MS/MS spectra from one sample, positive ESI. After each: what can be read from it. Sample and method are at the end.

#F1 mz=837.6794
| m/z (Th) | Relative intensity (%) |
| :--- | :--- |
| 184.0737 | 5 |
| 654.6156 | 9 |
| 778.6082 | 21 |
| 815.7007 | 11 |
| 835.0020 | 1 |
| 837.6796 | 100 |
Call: Likely the lipid SM 42:1;O2 (C47H95N2O6P, [M+Na]+). It comes off at 8.6 min.
Peak assignments: 778.6082 C44H86NNaO6P+ (C3H9N lost); 837.6796 precursor

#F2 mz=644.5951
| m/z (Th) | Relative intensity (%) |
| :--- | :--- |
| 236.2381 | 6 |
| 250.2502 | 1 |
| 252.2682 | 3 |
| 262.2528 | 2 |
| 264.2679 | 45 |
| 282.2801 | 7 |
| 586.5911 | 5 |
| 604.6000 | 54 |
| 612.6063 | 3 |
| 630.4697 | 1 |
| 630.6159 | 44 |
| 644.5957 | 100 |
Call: Likely the lipid Cer 40:1;O2 (C40H79NO3, [M+Na]+). It comes off at 8.5 min.
Peak assignments: 236.2381 C16H30N+; 252.2682 C17H34N+; 262.2528 C18H32N+; 264.2679 C18H34N+; 282.2801 C18H36NO+; 644.5957 precursor

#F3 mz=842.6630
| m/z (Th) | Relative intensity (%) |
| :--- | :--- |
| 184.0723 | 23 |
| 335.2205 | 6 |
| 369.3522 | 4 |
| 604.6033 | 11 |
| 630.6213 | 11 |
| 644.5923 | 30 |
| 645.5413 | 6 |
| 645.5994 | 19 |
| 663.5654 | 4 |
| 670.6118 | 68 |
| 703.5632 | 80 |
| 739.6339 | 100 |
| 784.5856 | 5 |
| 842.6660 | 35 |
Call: Likely formula C48H92NO8P ([M+H]+, ion C48H93NO8P+). Likely class: Glycerophospholipids. It comes off at 8.5 min.
Peak assignments: 184.0723 C5H15NO4P+; 335.2205 C20H31O4+; 369.3522 C27H45+; 604.6033 C40H78NO2+; 630.6213 C42H80NO2+; 670.6118 C44H80NO3+ (C4H13O5P lost); 703.5632 C40H80O7P+ (C8H13NO lost); 739.6339 C45H88O5P+ (C3H5NO3 lost); 784.5856 C44H83NO8P+ (C4H10 lost); 842.6660 precursor

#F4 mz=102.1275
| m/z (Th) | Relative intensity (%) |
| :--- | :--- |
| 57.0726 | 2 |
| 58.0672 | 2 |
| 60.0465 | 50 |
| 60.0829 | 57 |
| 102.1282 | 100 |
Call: Best ion formula, uncertain: C6H16N+. Some main peaks are unassigned, so the spectrum may be mixed. It comes off at 8.6 min.

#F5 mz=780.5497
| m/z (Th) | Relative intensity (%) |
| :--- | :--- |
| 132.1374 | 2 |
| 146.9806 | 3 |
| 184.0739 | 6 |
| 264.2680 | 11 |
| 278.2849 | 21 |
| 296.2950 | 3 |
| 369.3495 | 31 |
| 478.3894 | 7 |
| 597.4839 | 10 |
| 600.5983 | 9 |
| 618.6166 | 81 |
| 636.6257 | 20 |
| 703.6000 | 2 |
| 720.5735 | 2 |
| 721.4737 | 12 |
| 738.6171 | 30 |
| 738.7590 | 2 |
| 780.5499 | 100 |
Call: Likely formula C42H80NO8P ([M+Na]+, ion C42H80NNaO8P+). Another ion of the same compound would help confirm this. It comes off at 8.6 min.
Peak assignments: 264.2680 C18H34N+; 278.2849 C19H36N+; 478.3894 C29H52NO4+; 618.6166 C41H80NO2+ (CNaO6P lost); 721.4737 C39H71NaO8P+ (C3H9N lost); 780.5499 precursor

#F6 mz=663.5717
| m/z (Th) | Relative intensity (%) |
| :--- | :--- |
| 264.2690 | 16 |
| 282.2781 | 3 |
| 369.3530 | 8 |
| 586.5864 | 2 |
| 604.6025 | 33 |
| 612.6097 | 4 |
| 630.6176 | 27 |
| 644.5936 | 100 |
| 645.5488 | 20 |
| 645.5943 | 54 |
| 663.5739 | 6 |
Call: Likely inorganic or metal-containing ion. It comes off at 8.5 min.

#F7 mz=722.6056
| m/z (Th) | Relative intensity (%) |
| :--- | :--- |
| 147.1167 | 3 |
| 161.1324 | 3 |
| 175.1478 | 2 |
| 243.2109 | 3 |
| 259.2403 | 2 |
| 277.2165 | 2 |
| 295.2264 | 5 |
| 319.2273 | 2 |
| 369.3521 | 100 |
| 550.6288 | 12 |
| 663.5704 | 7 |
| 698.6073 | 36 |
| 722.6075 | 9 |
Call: Likely the lipid CE 20:4;O2 (C47H76O4, [M+NH4]+). It comes off at 8.6 min.
Peak assignments: 295.2264 C18H31O3+; 369.3521 C27H45+; 663.5704 C45H75O3+ (C2H5NO lost); 722.6075 precursor

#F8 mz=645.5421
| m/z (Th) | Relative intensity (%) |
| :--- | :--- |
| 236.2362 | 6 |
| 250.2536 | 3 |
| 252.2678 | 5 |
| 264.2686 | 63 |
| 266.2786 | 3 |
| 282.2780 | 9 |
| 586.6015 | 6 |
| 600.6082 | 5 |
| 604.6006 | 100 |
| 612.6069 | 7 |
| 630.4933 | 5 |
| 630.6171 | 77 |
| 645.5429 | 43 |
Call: Composition C39H74NaO5+; not identified further. Another ion of the same compound would help confirm this. It comes off at 8.5 min.

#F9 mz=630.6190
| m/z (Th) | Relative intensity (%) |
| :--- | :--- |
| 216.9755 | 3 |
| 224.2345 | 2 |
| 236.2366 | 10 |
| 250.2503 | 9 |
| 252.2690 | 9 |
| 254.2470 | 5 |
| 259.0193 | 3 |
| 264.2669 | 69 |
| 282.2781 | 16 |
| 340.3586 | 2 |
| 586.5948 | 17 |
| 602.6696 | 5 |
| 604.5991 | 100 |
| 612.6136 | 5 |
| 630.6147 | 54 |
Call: Composition C42H80NO2+; not identified further. This scan alone may not settle the call. It comes off at 8.5 min.

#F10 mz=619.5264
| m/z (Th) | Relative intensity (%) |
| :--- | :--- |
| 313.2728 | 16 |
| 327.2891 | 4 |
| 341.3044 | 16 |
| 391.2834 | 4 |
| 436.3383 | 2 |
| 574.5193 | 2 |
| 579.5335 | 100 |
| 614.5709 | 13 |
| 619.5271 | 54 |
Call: Best ion formula, uncertain: C37H72NaO5+. It comes off at 8.4 min.
Peak assignments: 313.2728 C19H37O3+; 327.2891 C20H39O3+; 341.3044 C21H41O3+; 619.5271 precursor

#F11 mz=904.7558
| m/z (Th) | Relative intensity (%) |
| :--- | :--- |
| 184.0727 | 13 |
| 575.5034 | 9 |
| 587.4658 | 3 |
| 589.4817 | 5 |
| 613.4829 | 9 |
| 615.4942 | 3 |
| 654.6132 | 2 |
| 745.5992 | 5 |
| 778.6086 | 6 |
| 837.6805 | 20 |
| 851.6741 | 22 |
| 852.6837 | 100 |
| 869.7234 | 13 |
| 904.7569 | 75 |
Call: Best ion formula, uncertain: C55H102NO8+. This scan alone may not settle the call. Some main peaks are unassigned, so the spectrum may be mixed. It comes off at 8.6 min.

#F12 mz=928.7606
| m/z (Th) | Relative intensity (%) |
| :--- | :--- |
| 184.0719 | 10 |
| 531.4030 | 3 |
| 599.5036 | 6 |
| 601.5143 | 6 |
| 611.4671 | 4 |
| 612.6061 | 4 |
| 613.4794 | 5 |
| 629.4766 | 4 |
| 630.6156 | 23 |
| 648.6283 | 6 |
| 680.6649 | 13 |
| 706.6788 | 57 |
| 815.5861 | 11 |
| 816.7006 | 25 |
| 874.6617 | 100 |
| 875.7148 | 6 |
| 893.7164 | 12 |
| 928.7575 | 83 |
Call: Best ion formula, uncertain: C57H102NO8+. The call may need more than this one scan. It comes off at 8.5 min.

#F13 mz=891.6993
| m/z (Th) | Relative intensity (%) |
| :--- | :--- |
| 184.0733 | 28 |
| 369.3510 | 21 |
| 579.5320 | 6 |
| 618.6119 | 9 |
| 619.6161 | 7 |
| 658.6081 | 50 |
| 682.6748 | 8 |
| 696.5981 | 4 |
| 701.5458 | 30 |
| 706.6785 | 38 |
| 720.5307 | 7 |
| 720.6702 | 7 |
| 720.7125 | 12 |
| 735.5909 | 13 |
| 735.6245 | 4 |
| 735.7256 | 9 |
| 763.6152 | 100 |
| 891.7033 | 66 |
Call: Best ion formula, uncertain: C55H96NaO7+. Another ion of the same compound would help confirm this. It comes off at 8.7 min.
Peak assignments: 184.0733 C9H12O4+•; 701.5458 C45H74NaO4+ (C10H22O3 lost); 891.7033 precursor

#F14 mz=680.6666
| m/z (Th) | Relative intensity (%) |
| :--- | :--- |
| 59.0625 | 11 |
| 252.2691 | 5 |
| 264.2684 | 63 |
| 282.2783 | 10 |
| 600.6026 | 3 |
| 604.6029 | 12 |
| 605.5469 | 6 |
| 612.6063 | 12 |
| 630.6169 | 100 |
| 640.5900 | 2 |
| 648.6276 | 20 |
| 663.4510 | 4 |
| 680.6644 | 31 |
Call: Mass differences fit C5H8 to 612.6063. Formula candidates: C42H86N3O3+ (80% of fragment height). If right, neutral C42H85N3O3, [M+H]+. If C42H86N3O3+: main product ions: 604.6029 C40H78NO2+, 282.2783 C18H36NO+, 264.2684 C18H34N+, 252.2691 C17H34N+. It comes off at 8.5 min.

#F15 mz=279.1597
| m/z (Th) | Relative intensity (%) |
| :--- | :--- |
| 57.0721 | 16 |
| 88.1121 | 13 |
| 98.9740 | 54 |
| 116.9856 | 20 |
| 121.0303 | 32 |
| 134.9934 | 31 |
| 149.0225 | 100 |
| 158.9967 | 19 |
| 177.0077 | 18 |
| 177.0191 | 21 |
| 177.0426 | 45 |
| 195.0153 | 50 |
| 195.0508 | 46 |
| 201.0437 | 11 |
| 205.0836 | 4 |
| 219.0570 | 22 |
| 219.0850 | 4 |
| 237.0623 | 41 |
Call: Likely formula C16H22O4 ([M+H]+, ion C16H23O4+). Some main peaks are unassigned, so the spectrum may be mixed. It comes off at 8.5 min.

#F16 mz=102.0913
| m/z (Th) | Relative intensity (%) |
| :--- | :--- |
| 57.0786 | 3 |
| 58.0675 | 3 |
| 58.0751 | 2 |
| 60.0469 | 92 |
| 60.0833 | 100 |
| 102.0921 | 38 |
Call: Best ion formula, uncertain: C5H12NO+. It comes off at 8.5 min.

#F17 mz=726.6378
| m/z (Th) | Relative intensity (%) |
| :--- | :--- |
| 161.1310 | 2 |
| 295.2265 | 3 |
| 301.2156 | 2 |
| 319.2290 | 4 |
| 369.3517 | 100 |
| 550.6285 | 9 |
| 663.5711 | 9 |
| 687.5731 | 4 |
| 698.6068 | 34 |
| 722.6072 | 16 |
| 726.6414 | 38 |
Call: Best ion formula, uncertain: C47H84NO4+. It comes off at 8.6 min.
Peak assignments: 369.3517 C27H45+; 663.5711 C45H75O3+ (C2H9NO lost); 698.6068 C45H80NO4+ (C2H4 lost); 726.6414 precursor

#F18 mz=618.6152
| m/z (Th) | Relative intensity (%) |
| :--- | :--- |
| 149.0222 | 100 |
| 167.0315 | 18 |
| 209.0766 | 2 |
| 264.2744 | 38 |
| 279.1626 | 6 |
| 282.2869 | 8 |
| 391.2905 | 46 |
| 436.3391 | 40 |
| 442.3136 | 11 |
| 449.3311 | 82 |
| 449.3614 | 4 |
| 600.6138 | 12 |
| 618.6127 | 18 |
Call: Best ion formula, uncertain: C41H80NO2+. This scan alone may not settle the call. Some main peaks are unassigned, so the spectrum may be mixed. It comes off at 8.7 min.

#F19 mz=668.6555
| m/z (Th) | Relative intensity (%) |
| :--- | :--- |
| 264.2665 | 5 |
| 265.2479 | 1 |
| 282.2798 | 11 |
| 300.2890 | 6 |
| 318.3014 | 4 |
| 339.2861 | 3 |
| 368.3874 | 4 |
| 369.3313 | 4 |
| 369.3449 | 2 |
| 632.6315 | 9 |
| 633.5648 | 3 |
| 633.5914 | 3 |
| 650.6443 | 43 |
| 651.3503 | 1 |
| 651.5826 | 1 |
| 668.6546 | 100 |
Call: A weak lead: Cer 42:0;O3, C42H85NO4, [M+H]+. It comes off at 8.7 min.
Peak assignments: 282.2798 C18H36NO+; 300.2890 C18H38NO2+; 318.3014 C18H40NO3+; 368.3874 C24H50NO+; 632.6315 C42H82NO2+ (2 H2O lost); 650.6443 C42H84NO3+ (H2O lost); 668.6546 precursor

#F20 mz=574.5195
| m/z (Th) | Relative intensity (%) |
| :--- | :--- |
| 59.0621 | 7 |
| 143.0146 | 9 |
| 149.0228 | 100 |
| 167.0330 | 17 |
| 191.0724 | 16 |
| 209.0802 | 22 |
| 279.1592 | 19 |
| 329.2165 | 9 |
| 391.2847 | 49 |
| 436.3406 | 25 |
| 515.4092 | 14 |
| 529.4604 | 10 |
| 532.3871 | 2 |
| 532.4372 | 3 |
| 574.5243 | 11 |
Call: Composition C37H68NO3+; not identified further. This scan alone may not settle the call. It comes off at 8.4 min.

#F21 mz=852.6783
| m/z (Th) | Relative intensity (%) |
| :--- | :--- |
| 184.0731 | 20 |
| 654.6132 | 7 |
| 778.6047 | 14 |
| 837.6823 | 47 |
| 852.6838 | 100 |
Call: Best ion formula, uncertain: C50H95NO7P+. This scan alone may not settle the call. It comes off at 8.6 min.

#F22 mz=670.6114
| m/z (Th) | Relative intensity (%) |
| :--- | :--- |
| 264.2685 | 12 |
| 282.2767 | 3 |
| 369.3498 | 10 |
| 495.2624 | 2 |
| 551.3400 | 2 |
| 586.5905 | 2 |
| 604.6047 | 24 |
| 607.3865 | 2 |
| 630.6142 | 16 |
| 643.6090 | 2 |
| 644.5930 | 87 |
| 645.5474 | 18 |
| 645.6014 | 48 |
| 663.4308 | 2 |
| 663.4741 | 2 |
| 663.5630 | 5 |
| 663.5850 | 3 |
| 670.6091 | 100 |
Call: Likely formula C42H81NO3 ([M+Na]+, ion C42H81NNaO3+). Likely class: Sphingolipids. This scan alone may not settle the call. It comes off at 8.5 min.
Peak assignments: 264.2685 C18H34N+; 604.6047 C40H78NO2+ (C2H3NaO lost); 644.5930 C40H79NNaO3+ (C2H2 lost); 670.6091 precursor

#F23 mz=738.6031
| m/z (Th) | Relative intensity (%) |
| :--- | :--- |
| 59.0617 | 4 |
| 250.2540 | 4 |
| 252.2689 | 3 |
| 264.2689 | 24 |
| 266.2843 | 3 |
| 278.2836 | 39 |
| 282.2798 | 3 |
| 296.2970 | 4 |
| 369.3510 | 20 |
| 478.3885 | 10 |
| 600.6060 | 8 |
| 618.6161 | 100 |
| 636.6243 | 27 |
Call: Best ion formula, uncertain: C47H80NO5+. It comes off at 8.6 min.

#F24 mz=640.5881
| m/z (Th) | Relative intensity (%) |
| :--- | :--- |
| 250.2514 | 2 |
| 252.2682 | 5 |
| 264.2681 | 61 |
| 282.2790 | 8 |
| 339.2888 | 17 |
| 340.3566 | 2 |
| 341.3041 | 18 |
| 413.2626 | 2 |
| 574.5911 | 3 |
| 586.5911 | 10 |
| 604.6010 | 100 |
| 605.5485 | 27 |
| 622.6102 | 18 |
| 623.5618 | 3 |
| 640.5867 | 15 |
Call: Composition C39H78NO5+; not identified further. It comes off at 8.5 min.
Peak assignments: 252.2682 C17H34N+; 264.2681 C18H34N+; 282.2790 C18H36NO+; 339.2888 C21H39O3+; 341.3041 C21H41O3+; 605.5485 C39H73O4+ (H2O + NH3 lost); 640.5867 precursor

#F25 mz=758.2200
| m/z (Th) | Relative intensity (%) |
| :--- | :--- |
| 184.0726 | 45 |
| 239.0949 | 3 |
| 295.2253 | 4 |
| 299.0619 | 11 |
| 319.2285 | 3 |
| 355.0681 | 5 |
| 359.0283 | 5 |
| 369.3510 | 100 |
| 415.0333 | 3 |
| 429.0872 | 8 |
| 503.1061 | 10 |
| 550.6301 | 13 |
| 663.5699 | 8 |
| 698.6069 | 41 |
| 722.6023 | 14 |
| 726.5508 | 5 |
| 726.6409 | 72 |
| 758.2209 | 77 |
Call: Likely siloxane background ion. This scan alone may not settle the call. It comes off at 8.6 min.

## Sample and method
Species: Homo sapiens
Material: plasma
Title: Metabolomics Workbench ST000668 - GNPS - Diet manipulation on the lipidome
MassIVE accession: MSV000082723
